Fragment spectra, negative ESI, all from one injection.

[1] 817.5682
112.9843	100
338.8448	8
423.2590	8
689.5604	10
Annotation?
Tentative composition C41H83N2NaO10P-. This ion alone may not settle the call. Eluted at 523 s. Energy setting: 25.

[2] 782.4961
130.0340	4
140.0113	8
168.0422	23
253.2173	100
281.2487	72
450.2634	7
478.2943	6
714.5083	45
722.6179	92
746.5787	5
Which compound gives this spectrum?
Likely the lipid PE 34:2 (C39H74NO8P, [M-H+HCOONa]-). This ion alone may not settle the call. Eluted at 524 s. Energy setting: 25.
Peaks:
253.2173 C16H29O2-
281.2487 C18H33O2-
450.2634 C21H41NO7P-
478.2943 C23H45NO7P-
714.5083 C39H73NO8P- (loss of CHNaO2)

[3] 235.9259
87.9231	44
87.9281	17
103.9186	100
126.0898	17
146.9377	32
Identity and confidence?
Likely inorganic or metal-containing ion. Eluted at 524 s. Energy setting: 25.

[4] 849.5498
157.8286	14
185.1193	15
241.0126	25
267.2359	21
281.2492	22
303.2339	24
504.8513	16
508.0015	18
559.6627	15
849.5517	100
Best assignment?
Ion C44H82O13P-, likely [M-H]- of C44H83O13P; structure open. Eluted at 525 s. Energy setting: 25.

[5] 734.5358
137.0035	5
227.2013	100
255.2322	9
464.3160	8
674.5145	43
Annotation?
Tentatively the lipid PC O-30:1 (C38H76NO7P, [M+HCOO]-). Eluted at 525 s. Energy setting: 25.
Peaks:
227.2013 C14H27O2-
255.2322 C16H31O2-
674.5145 C37H73NO7P- (loss of C2H4O2)

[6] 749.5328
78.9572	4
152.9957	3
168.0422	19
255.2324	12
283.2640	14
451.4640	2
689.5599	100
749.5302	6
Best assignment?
Tentative composition C43H75NO7P-. What was isolated is the M+1 isotope of that ion. The spectrum may be mixed. Eluted at 526 s. Energy setting: 25.

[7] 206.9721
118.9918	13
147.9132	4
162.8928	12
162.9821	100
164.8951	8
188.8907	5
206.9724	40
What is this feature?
Likely inorganic or metal-containing ion. Eluted at 526 s. Energy setting: 25.

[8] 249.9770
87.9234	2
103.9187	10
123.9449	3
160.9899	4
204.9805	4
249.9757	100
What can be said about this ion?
Likely inorganic or metal-containing ion. Eluted at 527 s. Energy setting: 25.

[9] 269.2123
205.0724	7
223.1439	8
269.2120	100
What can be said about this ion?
Composition C16H29O3-; not identified further. A better scan would help confirm this. Eluted at 528 s. Energy setting: 25.

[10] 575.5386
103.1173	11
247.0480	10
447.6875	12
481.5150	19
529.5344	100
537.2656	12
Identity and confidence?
Likely inorganic or metal-containing ion. Eluted at 528 s. Energy setting: 25.

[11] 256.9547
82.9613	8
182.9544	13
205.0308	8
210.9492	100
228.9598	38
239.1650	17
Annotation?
Likely inorganic or metal-containing ion. Eluted at 531 s. Energy setting: 25.

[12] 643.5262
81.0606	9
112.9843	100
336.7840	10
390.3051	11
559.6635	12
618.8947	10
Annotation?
Likely inorganic or metal-containing ion. Eluted at 541 s. Energy setting: 25.

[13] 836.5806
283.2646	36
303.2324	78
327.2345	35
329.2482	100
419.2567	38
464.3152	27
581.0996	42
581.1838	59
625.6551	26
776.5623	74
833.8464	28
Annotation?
Ion C47H83NO9P-, likely [M+HCOO]- of C46H82NO7P; structure open. Class: Glycerophospholipids. Eluted at 542 s. Energy setting: 25.
Peaks:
283.2646 C18H35O2-
303.2324 C20H31O2-
329.2482 C22H33O2-
419.2567 C21H40O6P-
464.3152 C23H47NO6P-

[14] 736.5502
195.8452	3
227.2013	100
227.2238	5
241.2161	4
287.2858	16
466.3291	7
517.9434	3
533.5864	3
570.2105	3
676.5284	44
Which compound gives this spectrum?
Tentatively the lipid PC O-30:0 (C38H78NO7P, [M+HCOO]-). Eluted at 542 s. Energy setting: 25.
Peaks:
227.2013 C14H27O2-
466.3291 C23H49NO6P-
676.5284 C37H75NO7P- (loss of C2H4O2)

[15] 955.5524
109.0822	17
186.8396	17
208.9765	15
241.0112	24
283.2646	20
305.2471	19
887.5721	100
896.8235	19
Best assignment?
Tentative composition C48H85NaO15P-. This ion alone may not settle the call. Eluted at 543 s. Energy setting: 25.

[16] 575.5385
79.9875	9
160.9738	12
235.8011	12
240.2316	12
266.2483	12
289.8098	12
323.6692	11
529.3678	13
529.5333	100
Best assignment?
Likely inorganic or metal-containing ion. Eluted at 544 s. Energy setting: 25.

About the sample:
Sample origin: Homo sapiens
Instrument: Thermo Q Exactive Orbitrap
Sample: a blank or control run
Sample: extract: methanol-chloroform lipid extraction; material: renal cancer cells; genotype: control shRNA (shNC); medium: DMEM with 10% fetal bovine serum; strain: RCC4; method: negative ion mode
Dataset: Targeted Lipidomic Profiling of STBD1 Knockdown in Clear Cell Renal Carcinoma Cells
